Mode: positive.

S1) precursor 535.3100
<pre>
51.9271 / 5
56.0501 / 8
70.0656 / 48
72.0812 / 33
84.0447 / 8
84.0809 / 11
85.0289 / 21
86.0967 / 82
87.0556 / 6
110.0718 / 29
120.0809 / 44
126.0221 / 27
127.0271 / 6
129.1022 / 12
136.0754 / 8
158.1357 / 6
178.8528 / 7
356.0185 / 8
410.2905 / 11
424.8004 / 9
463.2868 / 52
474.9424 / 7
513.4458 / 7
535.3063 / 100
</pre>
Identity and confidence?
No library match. Formula: undetermined. Fragments with one fitting formula: 129.1022 C6H13N2O+, 120.0809 C8H10N+, 110.0718 C5H8N3+, 87.0556 C3H7N2O+, 86.0967 C5H12N+, 85.0289 C4H5O2+, 84.0809 C5H10N+, 84.0447 C4H6NO+, 72.0812 C4H10N+, 70.0656 C4H8N+, 56.0501 C3H6N+. RT 4.1 min.

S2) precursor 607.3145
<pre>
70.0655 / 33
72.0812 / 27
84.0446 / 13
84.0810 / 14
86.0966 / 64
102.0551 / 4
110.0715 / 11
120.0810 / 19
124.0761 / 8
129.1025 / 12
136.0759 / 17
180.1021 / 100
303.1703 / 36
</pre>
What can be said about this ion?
Ion formula probably C33H43N4O7+. This scan alone may not settle the call. RT 4.1 min.
Annotated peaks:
  70.0655 C4H8N+
  72.0812 C4H10N+
  84.0446 C4H6NO+
  84.0810 C5H10N+
  86.0966 C5H12N+
  102.0551 C4H8NO2+
  110.0715 C5H8N3+
  120.0810 C8H10N+
  124.0761 C7H10NO+
  129.1025 C6H13N2O+
  136.0759 C8H10NO+
  180.1021 C10H14NO2+
  303.1703 C17H23N2O3+

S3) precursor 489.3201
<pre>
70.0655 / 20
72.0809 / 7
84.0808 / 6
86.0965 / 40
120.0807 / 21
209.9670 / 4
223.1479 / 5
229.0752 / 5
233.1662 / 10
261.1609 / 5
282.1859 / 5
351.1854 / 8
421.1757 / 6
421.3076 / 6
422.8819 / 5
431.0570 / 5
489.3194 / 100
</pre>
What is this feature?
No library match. Formula: undetermined. Fragments with one fitting formula: 120.0807 C8H10N+, 86.0965 C5H12N+, 84.0808 C5H10N+, 72.0809 C4H10N+, 70.0655 C4H8N+. RT 4.1 min.

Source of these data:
Sample origin: Mus musculus
Acquired on: Q Exactive
Preparation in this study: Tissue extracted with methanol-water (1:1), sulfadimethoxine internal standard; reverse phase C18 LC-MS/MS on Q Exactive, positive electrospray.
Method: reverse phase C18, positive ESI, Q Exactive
Extract: methanol-water (1:1)
Project: ABX 3D Mouse Plates 1-16
